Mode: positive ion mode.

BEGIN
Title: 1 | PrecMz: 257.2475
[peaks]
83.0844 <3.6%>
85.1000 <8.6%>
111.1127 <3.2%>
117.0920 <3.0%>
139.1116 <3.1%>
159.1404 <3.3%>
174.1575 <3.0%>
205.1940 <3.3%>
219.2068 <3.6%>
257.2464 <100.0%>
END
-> The ion is C16H33O2+. RT = 6.8 min

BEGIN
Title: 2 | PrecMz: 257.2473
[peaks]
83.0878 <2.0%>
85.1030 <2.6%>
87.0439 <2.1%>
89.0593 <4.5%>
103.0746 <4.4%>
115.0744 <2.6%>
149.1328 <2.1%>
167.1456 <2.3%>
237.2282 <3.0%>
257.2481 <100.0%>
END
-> The ion is C16H33O2+. RT = 6.8 min

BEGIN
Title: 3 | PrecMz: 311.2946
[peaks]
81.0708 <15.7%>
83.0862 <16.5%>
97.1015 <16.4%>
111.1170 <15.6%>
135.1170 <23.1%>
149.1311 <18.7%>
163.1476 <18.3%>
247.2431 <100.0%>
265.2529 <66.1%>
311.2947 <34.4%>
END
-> The ion is C20H39O2+. Likely class: Fatty Acyls. This scan alone may not settle the call. RT = 6.9 min.
Assigned peaks: 83.0862 C6H11+; 97.1015 C7H13+; 111.1170 C8H15+; 135.1170 C10H15+; 149.1311 C11H17+; 163.1476 C12H19+; 265.2529 C18H33O+ (C2H6O lost); 311.2947 precursor

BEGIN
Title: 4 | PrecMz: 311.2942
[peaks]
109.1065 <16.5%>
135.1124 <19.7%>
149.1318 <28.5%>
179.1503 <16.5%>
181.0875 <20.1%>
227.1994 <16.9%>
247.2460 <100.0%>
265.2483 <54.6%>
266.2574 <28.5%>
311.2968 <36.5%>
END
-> The ion is C20H39O2+. Some main peaks are unassigned, so the spectrum may be mixed. RT = 6.9 min

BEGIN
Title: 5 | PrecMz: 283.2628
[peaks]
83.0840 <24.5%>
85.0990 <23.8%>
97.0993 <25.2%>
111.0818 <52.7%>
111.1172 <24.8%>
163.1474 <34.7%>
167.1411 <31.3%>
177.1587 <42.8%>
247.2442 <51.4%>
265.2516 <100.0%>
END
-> The ion is C18H35O2+. RT = 7.0 min

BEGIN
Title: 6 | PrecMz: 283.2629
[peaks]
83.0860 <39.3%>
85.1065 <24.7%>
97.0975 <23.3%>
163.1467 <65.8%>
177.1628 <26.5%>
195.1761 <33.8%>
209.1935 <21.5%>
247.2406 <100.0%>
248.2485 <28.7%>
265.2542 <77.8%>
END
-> The ion is C18H35O2+. RT = 7.1 min

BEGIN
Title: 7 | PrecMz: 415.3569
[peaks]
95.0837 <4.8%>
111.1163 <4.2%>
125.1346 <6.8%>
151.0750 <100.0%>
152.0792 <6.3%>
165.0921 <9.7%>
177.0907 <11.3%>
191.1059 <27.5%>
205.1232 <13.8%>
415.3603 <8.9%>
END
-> Ion formula probably C28H47O2+. This scan alone may not settle the call. RT = 7.1 min.
Ranked candidates for C28H46O2 [M+H]+: dehydro-gamma-tocopherol, Cc1c(O)cc2c(c1C)OC(C)(CCCC(C)CCCC(C)CCCC(C)C)C=C2 10%; CC(=CCCC1(C)CCc2cc(O)c(C)c(C)c2O1)CCCC(C)CCCC(C)C 6%; CC(C)=CCCC(C)CCCC(C)CCCC1(C)CCc2cc(O)c(C)c(C)c2O1 6%; CC(=CCCC(C)CCCC1(C)CCc2c(C)c(O)cc(C)c2O1)CCCC(C)C 4%; CC(=CCCC(C)CCCC1(C)CCc2cc(O)c(C)c(C)c2O1)CCCC(C)C 4%; none of these 70%
Assigned peaks: 111.1163 C8H15+; 151.0750 C9H11O2+; 177.0907 C11H13O2+; 191.1059 C12H15O2+; 415.3603 precursor

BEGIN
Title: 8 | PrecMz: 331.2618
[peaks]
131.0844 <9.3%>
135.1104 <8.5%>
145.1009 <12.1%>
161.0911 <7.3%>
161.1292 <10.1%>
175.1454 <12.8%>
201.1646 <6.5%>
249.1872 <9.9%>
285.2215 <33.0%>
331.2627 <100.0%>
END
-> The ion is C22H35O2+. RT = 7.3 min

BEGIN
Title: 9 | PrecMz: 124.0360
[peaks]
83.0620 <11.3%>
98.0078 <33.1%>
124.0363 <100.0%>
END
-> Ion formula probably C4H7NNaO2+. This scan alone may not settle the call. RT = 7.7 min

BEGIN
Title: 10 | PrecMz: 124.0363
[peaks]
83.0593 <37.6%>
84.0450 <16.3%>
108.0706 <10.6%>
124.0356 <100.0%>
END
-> Ion formula probably C4H7NNaO2+. This scan alone may not settle the call. RT = 7.8 min

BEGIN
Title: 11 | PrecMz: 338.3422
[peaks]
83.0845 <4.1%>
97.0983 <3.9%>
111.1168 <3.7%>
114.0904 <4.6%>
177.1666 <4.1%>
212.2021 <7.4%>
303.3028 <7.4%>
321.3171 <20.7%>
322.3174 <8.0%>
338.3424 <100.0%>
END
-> The ion is C22H44NO+. This scan alone may not settle the call. RT = 7.8 min

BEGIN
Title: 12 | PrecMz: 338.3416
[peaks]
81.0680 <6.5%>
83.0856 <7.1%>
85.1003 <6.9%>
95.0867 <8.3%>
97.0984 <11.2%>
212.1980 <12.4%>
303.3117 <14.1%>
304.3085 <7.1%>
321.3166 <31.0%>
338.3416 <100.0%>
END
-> The ion is C22H44NO+. This scan alone may not settle the call. RT = 7.8 min

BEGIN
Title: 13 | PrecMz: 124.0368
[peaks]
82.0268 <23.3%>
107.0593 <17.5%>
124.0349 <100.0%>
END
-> Ion formula probably C4H7NNaO2+. This scan alone may not settle the call. RT = 7.8 min.
Assigned peaks: 82.0268 C2H5NNaO+ (C2H2O lost)

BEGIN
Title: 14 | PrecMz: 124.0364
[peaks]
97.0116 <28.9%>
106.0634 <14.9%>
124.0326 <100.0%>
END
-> Ion formula probably C4H7NNaO2+. This scan alone may not settle the call. RT = 7.9 min

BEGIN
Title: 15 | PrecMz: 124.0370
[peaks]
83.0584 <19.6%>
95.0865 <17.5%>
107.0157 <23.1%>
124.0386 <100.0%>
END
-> Ion formula probably C4H7NNaO2+. This scan alone may not settle the call. RT = 7.9 min

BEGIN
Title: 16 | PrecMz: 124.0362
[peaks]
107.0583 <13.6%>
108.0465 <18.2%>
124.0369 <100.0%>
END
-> Ion formula probably C4H7NNaO2+. This scan alone may not settle the call. RT = 8.0 min

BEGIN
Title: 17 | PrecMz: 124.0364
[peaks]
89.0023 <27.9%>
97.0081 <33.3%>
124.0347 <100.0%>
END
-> Ion formula probably C4H7NNaO2+. This scan alone may not settle the call. RT = 8.0 min

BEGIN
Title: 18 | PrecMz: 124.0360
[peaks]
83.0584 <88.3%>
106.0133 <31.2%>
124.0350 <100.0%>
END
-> Ion formula probably C4H7NNaO2+. This scan alone may not settle the call. RT = 8.0 min

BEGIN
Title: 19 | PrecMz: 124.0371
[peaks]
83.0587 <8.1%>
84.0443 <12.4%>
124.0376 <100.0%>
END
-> Ion formula probably C4H7NNaO2+. This scan alone may not settle the call. RT = 8.1 min.
Assigned peaks: 84.0443 C4H6NO+ (HNaO lost); 124.0376 precursor

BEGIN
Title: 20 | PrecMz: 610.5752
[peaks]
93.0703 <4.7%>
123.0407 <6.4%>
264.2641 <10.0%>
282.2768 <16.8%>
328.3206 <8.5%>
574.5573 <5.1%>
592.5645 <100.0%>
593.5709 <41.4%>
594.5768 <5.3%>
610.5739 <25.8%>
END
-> Likely formula C38H75NO4 ([M+H]+, ion C38H76NO4+). Likely class: Sphingolipids. RT = 8.3 min.
Assigned peaks: 93.0703 C7H9+; 282.2768 C18H36NO+; 328.3206 C20H42NO2+; 574.5573 C38H72NO2+ (2 H2O lost); 592.5645 C38H74NO3+ (H2O lost); 610.5739 precursor

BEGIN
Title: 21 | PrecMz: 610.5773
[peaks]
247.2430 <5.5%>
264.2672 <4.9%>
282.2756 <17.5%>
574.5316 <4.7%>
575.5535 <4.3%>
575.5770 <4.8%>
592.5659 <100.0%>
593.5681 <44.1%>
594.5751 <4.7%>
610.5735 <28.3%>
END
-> Likely formula C38H75NO4 ([M+H]+, ion C38H76NO4+). Likely class: Sphingolipids. RT = 8.3 min.
Assigned peaks: 264.2672 C18H34N+; 592.5659 C38H74NO3+ (H2O lost); 610.5735 precursor

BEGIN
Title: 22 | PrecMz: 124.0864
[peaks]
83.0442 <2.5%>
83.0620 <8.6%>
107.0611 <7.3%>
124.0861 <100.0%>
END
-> The ion is C6H10N3+. This scan alone may not settle the call. RT = 8.4 min

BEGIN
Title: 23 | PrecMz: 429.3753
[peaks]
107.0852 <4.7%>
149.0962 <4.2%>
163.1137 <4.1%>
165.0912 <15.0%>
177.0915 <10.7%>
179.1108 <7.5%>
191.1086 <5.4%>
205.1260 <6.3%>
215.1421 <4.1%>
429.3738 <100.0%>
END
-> The ion is C29H49O2+. This scan alone may not settle the call. RT = 8.6 min

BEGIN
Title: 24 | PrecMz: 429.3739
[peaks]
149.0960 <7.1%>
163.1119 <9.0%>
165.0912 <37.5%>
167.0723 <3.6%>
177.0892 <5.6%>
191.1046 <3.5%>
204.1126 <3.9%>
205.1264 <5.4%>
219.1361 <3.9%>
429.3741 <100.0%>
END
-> Ion formula probably C29H49O2+. RT = 8.6 min.
Assigned peaks: 149.0960 C10H13O+; 163.1119 C11H15O+; 165.0912 C10H13O2+; 177.0892 C11H13O2+; 204.1126 C13H16O2+•; 219.1361 C14H19O2+; 429.3741 precursor

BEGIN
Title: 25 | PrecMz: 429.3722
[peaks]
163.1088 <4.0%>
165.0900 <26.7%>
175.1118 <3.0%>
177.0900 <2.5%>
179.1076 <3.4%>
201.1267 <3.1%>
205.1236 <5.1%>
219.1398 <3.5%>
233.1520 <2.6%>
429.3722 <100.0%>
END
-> The ion is C29H49O2+. Likely class: Prenol lipids. This scan alone may not settle the call. RT = 8.6 min.
Ranked candidates for C29H48O2 [M+H]+: Cc1c(C)c2c(c(C)c1O)C=CC(C)(CCCC(C)CCCC(C)CCCC(C)C)O2 24%; C=C(C)C(CCC(C)CCCC(C)C)CCC1(C)CCc2c(C)c(O)c(C)c(C)c2O1 4%; none of these 72%
Assigned peaks: 165.0900 C10H13O2+; 175.1118 C12H15O+; 177.0900 C11H13O2+; 201.1267 C14H17O+; 233.1520 C15H21O2+; 429.3722 precursor

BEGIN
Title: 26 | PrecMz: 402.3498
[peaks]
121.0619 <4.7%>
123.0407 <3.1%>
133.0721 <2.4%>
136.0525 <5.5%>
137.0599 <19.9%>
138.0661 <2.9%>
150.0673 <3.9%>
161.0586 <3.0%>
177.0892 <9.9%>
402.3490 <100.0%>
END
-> Not annotated. RT = 8.7 min

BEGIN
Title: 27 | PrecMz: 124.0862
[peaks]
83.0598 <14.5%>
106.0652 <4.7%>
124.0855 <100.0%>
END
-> The ion is C6H10N3+. This scan alone may not settle the call. RT = 8.7 min.
Assigned peaks: 83.0598 C4H7N2+ (C2H3N lost); 124.0855 precursor

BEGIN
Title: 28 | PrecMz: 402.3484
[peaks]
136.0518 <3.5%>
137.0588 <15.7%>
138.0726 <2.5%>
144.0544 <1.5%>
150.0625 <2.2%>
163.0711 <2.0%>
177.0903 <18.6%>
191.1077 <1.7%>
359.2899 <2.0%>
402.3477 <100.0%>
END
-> Fragments with one fitting formula: 144.0544 C8H6N3+. Candidate ion formulas, none certain: C23H49NO2P+ (44% of fragment height). RT = 8.7 min

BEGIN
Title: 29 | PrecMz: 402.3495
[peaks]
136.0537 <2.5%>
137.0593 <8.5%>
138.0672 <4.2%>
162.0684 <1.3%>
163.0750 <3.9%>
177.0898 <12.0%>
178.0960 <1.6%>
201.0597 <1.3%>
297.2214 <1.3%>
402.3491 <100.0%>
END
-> Unknown. RT = 8.7 min

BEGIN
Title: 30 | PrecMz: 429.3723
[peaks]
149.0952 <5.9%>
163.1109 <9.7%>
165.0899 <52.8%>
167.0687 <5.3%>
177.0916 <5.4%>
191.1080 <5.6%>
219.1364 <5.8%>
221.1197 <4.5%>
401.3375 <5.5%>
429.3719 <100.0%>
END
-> Ion formula probably C29H49O2+. RT = 8.8 min.
Ranked candidates: CC(C)=CCCC(C)CCCC(C)CCCC1(C)CCc2c(C)c(O)c(C)c(C)c2O1 as [M+H]+ 22%; Tocopherylquinone, CC1=C(C)C(=O)C(CCC(C)(O)CCCC(C)CCCC(C)CCCC(C)C)=C(C)C1=O as [M+H-H2O]+ 9%; C=C(C)C(CCC(C)CCCC(C)C)CCC1(C)CCc2c(C)c(O)c(C)c(C)c2O1 as [M+H]+ 5%; none of these 64%
Assigned peaks: 149.0952 C10H13O+; 163.1109 C11H15O+; 165.0899 C10H13O2+; 219.1364 C14H19O2+; 401.3375 C27H45O2+ (C2H4 lost); 429.3719 precursor

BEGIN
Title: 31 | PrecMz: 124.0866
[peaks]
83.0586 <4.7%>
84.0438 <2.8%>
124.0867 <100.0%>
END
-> The ion is C6H10N3+. This scan alone may not settle the call. RT = 8.8 min

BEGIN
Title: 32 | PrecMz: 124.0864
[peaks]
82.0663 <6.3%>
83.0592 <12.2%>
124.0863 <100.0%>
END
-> The ion is C6H10N3+. This scan alone may not settle the call. RT = 8.8 min.
Assigned peaks: 83.0592 C4H7N2+ (C2H3N lost); 124.0863 precursor

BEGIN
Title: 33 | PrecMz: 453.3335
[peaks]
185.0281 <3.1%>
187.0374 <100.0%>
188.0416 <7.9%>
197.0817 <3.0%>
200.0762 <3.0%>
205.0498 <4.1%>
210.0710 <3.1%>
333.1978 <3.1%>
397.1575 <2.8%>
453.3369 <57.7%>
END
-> Ion formula probably C30H45O3+. This scan alone may not settle the call. RT = 8.8 min.
Assigned peaks: 187.0374 C11H7O3+; 453.3369 precursor

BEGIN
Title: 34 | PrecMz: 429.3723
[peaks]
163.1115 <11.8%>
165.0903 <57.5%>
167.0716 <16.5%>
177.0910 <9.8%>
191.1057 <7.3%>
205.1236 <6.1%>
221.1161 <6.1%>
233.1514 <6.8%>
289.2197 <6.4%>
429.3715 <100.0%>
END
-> The ion is C29H49O2+. This scan alone may not settle the call. RT = 8.8 min.
Assigned peaks: 163.1115 C11H15O+; 165.0903 C10H13O2+; 177.0910 C11H13O2+; 191.1057 C12H15O2+; 233.1514 C15H21O2+; 429.3715 precursor

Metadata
Sample origin: Homo sapiens
MS platform: maXis
Study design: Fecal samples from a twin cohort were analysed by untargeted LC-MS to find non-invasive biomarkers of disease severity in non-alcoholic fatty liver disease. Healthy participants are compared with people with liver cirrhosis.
Material: feces
Clinical group: liver cirrhosis
Method: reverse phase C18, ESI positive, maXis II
Extract: methanol-water (1:1)
Data set: twin study
Tags: fecal, NAFLD, twins
